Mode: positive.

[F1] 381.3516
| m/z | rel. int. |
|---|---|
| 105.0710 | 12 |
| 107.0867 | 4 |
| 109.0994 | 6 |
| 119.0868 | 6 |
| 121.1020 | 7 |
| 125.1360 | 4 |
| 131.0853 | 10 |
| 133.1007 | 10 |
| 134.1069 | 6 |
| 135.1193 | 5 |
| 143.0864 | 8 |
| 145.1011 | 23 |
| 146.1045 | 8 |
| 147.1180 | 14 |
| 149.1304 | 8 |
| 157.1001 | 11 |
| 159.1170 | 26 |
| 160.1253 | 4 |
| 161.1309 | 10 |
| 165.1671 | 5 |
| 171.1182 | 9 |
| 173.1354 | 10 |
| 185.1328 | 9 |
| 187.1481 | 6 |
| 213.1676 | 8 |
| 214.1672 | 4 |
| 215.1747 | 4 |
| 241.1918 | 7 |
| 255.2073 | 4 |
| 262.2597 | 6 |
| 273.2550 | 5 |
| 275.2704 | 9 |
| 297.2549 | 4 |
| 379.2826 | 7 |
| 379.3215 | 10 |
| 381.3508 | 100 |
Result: Composition C28H45+; not identified further. Another ion of the same compound would help confirm this. RT = 9.6 min

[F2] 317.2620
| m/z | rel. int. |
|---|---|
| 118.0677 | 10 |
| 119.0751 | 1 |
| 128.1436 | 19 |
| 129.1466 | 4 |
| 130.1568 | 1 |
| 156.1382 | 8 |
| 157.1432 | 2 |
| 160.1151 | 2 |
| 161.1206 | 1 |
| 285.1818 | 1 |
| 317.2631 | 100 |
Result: Tentative composition C17H37N2OS+. Confidence 0.50. RT = 9.6 min.
Peaks: 118.0677: C5H12NS+ | 128.1436: C8H18N+ | 156.1382: C9H18NO+ | 160.1151: C8H18NS+ | 317.2631: C17H37N2OS+ precursor
Chance of each structure for C17H36N2OS [M+H]+: CCCCN(CCCC)SC(=O)N(CCCC)CCCC (in silico): 19% | something else: 81%

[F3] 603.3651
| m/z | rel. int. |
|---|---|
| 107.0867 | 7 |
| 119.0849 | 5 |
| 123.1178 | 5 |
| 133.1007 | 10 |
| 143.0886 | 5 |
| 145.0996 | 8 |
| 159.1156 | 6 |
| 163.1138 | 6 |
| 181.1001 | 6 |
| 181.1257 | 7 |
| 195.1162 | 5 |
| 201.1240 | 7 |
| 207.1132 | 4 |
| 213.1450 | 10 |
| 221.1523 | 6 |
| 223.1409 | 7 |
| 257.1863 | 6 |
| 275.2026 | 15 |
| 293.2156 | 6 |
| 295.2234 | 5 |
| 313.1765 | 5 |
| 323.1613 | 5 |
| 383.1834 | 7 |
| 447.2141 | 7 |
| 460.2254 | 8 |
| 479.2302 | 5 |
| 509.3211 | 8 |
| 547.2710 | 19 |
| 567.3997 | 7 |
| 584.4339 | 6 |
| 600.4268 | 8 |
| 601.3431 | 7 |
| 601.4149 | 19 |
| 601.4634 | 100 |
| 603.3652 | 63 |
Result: Small ions: 133.1007 C10H13+, 119.0849 C9H11+. RT = 9.8 min

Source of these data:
Species: Cyanobacteria
Mass spectrometer: maXis
Data set: Cyanobacteria Plate 32 33 34
Tags: cyanobacterial extracts
MassIVE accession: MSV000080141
